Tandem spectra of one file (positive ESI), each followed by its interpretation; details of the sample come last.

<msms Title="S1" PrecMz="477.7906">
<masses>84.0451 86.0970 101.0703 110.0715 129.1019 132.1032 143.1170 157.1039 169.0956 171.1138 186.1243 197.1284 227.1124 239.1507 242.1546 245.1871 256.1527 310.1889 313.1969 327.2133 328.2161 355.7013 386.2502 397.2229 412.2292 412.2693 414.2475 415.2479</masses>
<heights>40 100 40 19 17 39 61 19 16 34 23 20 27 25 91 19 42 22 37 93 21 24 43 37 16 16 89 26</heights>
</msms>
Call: Low-mass fragments fit 129.1019 C6H13N2O+, 110.0715 C5H8N3+, 86.0970 C5H12N+. Often a marker: 110.0715 (histidine immonium), 86.0970 (leucine or isoleucine immonium); isomers are possible. Eluted at 3.8 min.

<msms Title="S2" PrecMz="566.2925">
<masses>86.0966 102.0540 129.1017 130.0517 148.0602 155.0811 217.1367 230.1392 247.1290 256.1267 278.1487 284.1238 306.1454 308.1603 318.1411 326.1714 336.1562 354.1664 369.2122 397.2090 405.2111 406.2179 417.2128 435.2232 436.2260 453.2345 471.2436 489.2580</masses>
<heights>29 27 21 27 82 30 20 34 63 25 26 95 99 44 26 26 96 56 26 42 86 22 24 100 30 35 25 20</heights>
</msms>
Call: Low-mass fragments fit 155.0811 C7H11N2O2+, 86.0966 C5H12N+. Often a marker: 86.0966 (leucine or isoleucine immonium); isomers are possible. Eluted at 3.9 min.

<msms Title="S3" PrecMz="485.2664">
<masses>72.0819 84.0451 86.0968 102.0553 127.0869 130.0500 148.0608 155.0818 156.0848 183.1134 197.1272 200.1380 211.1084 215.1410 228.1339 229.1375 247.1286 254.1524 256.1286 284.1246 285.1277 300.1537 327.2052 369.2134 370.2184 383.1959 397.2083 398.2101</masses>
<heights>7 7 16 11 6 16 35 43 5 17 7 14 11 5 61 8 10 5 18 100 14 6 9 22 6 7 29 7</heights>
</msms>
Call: Low-mass fragments fit 155.0818 C7H11N2O2+, 148.0608 C5H10NO4+, 130.0500 C5H8NO3+, 127.0869 C6H11N2O+, 102.0553 C4H8NO2+, 86.0968 C5H12N+. Often a marker: 86.0968 (leucine or isoleucine immonium); isomers are possible. Eluted at 3.9 min.

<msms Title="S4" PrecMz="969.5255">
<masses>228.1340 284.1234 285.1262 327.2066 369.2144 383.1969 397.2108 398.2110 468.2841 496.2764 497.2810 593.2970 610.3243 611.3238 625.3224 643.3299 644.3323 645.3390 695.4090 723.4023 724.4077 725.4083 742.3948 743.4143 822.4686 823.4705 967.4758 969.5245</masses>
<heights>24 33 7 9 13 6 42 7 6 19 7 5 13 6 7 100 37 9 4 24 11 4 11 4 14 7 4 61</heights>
<assignment>"C10H18N3O3+" "C12H18N3O5+" "" "C20H27N2O2+" "" "" "" "" "" "" "" "" "" "" "" "" "" "" "" "" "" "" "C28H56N9O14+" "" "C37H68N5O15+ (loss of C6H5N5)" "" "" "C43H73N10O15+ precursor"</assignment>
</msms>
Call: Tentatively CCC(C)C(NC(=O)C(CCC(=O)O)NC(=O)CNC(=O)C1CCCN1C(=O)C(NC(=O)C(CC(N)=O)NC(=O)C(N)CC(C)C)C(C)C)C(=O)NC(C(=O)NC(CCC(=O)O)C(=O)O)C(C)C or a related isomer (C43H72N10O15, [M+H]+). (p = 0.51). Eluted at 4.0 min.

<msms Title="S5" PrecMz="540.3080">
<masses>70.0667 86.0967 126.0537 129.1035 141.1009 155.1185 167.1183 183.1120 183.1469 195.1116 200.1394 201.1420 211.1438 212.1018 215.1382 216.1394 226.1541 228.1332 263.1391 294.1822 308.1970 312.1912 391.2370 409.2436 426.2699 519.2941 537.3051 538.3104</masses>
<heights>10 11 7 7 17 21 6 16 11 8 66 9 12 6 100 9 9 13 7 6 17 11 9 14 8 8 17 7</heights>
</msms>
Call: Low-mass fragments fit 167.1183 C9H15N2O+, 155.1185 C8H15N2O+, 86.0967 C5H12N+. Eluted at 4.0 min.

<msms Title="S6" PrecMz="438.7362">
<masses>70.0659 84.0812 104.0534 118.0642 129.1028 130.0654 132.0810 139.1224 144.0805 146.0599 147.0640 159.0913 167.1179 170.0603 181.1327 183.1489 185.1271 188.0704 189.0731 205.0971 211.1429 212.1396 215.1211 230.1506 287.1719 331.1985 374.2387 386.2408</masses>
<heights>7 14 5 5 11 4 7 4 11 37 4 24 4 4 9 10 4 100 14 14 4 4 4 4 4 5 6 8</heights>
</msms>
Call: Low-mass fragments fit 159.0913 C10H11N2+, 144.0805 C10H10N+, 132.0810 C9H10N+, 129.1028 C6H13N2O+, 84.0812 C5H10N+. Often a marker: 159.0913 (tryptophan immonium); isomers are possible. Eluted at 4.0 min.

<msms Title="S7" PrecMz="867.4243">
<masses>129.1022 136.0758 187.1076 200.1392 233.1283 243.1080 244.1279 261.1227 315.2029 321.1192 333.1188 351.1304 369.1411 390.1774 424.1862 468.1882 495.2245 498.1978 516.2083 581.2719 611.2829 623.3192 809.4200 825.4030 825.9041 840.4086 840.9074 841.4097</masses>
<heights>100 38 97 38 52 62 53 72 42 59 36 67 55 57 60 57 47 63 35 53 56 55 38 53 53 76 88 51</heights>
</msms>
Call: Low-mass fragments fit 136.0758 C8H10NO+, 129.1022 C6H13N2O+. Often a marker: 136.0758 (tyrosine immonium); isomers are possible. Eluted at 4.1 min.

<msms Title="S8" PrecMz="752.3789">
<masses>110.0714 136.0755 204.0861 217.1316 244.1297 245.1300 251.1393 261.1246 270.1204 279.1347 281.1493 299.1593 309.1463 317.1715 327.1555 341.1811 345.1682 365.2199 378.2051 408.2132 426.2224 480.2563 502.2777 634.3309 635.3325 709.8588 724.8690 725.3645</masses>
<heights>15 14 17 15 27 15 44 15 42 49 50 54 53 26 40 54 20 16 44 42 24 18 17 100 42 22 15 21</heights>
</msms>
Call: Low-mass fragments fit 136.0755 C8H10NO+, 110.0714 C5H8N3+. Eluted at 4.2 min.

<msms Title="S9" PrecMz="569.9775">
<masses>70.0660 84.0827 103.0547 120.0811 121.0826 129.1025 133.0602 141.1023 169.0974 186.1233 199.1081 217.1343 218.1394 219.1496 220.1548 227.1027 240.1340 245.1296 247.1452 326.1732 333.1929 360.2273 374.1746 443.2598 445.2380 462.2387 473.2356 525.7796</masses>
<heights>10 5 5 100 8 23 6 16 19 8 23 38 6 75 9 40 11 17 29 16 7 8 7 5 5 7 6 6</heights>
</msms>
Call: Low-mass fragments fit 169.0974 C8H13N2O2+, 141.1023 C7H13N2O+, 129.1025 C6H13N2O+, 120.0811 C8H10N+. Often a marker: 120.0811 (phenylalanine immonium); isomers are possible. Eluted at 4.3 min.

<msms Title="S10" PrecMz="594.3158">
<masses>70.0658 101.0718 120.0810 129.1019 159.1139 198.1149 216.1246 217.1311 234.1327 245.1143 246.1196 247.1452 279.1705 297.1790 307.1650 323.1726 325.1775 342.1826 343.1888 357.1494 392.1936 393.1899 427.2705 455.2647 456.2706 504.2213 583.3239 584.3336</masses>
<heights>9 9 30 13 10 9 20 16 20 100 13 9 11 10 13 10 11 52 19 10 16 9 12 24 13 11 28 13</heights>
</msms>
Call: Low-mass fragments fit 129.1019 C6H13N2O+, 120.0810 C8H10N+. Often a marker: 120.0810 (phenylalanine immonium); isomers are possible. Eluted at 4.3 min.

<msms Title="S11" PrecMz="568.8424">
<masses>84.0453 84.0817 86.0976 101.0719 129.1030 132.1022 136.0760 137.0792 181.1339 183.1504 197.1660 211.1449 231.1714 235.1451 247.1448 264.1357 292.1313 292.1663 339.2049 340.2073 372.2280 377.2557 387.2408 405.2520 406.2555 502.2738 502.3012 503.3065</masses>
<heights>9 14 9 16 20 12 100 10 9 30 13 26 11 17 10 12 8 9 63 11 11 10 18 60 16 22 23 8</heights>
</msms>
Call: Low-mass fragments fit 136.0760 C8H10NO+, 132.1022 C6H14NO2+. Often a marker: 136.0760 (tyrosine immonium); isomers are possible. Eluted at 4.3 min.

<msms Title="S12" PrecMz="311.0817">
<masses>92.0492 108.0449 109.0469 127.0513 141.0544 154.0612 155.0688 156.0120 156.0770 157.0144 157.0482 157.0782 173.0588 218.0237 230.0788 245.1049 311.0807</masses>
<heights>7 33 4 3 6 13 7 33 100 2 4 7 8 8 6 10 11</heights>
<assignment>"C6H6N+ from *c1ccc(N)cc1" "C6H6NO+" "" "" "C7H9O3+ (loss of C5H6N4OS)" "C6H8N3O2+ from *Nc1cc(OC)nc(OC)n1" "" "C6H6NO2S+ from *S(=O)(=O)c1ccc(N)cc1" "C6H10N3O2+ from *Nc1cc(OC)nc(OC)n1" "" "" "" "" "C6H8N3O4S+ from *S(=O)(=O)Nc1cc(OC)nc(OC)n1" "" "" "C12H15N4O4S+ precursor"</assignment>
</msms>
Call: Likely Sulfadimethoxine, COc1cc(NS(=O)(=O)c2ccc(N)cc2)nc(OC)n1 (C12H14N4O4S, [M+H]+). (p = 0.78). Eluted at 4.4 min.
Chance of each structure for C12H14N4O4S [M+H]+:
- 78% Sulfadimethoxine, COc1cc(NS(=O)(=O)c2ccc(N)cc2)nc(OC)n1
- 9% sulphamoprine, COc1cc(OC)nc(NS(=O)(=O)c2ccc(N)cc2)n1
- 5% Sulfadoxine, COc1ncnc(NS(=O)(=O)c2ccc(N)cc2)c1OC
- 8% something else

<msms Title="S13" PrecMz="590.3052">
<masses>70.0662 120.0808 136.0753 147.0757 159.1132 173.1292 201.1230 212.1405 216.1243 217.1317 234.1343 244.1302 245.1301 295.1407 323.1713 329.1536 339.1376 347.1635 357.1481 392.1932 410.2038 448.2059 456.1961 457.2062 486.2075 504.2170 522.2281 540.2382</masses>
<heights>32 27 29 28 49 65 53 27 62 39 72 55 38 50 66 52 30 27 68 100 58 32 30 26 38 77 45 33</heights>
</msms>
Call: Low-mass fragments fit 159.1132 C7H15N2O2+, 120.0808 C8H10N+. Often a marker: 120.0808 (phenylalanine immonium); isomers are possible. Eluted at 4.4 min.

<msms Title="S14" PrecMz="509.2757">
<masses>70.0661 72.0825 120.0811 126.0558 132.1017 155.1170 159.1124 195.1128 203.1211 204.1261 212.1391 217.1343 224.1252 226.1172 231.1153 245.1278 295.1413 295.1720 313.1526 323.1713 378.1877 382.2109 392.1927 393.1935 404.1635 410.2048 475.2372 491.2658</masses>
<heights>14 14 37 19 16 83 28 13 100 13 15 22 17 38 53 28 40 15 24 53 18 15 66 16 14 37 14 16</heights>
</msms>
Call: Neutral losses: H2O to 491.2658. Low-mass fragments fit 132.1017 C6H14NO2+, 120.0811 C8H10N+. Often a marker: 120.0811 (phenylalanine immonium); isomers are possible. Eluted at 4.4 min.

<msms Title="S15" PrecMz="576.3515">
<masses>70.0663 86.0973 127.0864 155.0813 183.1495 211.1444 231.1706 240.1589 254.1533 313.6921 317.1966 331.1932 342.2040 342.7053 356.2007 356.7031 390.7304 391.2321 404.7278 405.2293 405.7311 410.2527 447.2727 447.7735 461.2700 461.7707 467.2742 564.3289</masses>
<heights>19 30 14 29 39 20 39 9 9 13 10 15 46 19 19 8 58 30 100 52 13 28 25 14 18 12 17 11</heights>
<assignment>"" "C5H12N+" "C6H11N2O+" "C7H11N2O2+" "C10H19N2O+" "C11H19N2O2+" "C11H23N2O3+" "C13H22NO3+" "C17H20NO+" "" "" "" "C17H24N7O+" "" "" "" "" "C18H29N7O3+•" "" "" "" "" "" "" "" "" "C22H37N5O6+•" ""</assignment>
</msms>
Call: Tentative composition C28H46N7O6+. The call may need more than this one scan. (p = 0.77). Eluted at 4.5 min.

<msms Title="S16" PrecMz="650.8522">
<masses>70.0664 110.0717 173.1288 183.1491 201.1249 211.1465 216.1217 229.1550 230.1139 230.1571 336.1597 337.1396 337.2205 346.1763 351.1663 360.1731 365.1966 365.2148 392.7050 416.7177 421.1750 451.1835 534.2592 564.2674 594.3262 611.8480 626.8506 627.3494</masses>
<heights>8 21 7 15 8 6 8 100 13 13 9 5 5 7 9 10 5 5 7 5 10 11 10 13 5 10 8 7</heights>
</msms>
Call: Low-mass fragments fit 173.1288 C8H17N2O2+, 110.0717 C5H8N3+. Often a marker: 110.0717 (histidine immonium); isomers are possible. Eluted at 4.6 min.

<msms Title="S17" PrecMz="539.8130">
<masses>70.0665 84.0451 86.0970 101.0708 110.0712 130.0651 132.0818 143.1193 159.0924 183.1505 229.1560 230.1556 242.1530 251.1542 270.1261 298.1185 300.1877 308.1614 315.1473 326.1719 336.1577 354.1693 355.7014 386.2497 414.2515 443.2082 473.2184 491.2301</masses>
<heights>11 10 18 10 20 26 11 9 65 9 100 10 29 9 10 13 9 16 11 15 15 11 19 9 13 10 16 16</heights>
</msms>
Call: Low-mass fragments fit 130.0651 C9H8N+, 110.0712 C5H8N3+, 101.0708 C4H9N2O+, 86.0970 C5H12N+. Often a marker: 130.0651 (indole methylene), 110.0712 (histidine immonium), 86.0970 (leucine or isoleucine immonium); isomers are possible. Eluted at 4.6 min.

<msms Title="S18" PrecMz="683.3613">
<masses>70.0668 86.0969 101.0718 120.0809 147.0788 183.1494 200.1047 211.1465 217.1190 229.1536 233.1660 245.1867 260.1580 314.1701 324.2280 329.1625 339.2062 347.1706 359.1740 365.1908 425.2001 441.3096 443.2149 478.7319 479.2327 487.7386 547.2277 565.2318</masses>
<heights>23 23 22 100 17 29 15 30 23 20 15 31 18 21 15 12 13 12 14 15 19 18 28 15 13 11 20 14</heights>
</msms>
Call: Low-mass fragments fit 120.0809 C8H10N+, 86.0969 C5H12N+. Often a marker: 120.0809 (phenylalanine immonium), 86.0969 (leucine or isoleucine immonium); isomers are possible. Eluted at 4.7 min.

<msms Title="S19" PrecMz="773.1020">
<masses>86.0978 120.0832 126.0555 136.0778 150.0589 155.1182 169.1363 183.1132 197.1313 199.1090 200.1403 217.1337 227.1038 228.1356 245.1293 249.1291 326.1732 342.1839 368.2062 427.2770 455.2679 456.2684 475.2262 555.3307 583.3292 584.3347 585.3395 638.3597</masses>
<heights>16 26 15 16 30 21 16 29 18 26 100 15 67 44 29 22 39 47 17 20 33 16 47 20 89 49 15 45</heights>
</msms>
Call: Low-mass fragments fit 155.1182 C8H15N2O+, 126.0555 C6H8NO2+. Eluted at 5.2 min.

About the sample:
Source given for the study: food metagenome
Mass spectrometer: maXis
Study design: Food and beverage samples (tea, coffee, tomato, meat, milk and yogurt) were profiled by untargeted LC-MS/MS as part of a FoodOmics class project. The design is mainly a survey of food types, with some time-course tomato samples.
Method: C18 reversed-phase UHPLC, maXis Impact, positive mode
Material: yogurt
Extract: ethanol
Data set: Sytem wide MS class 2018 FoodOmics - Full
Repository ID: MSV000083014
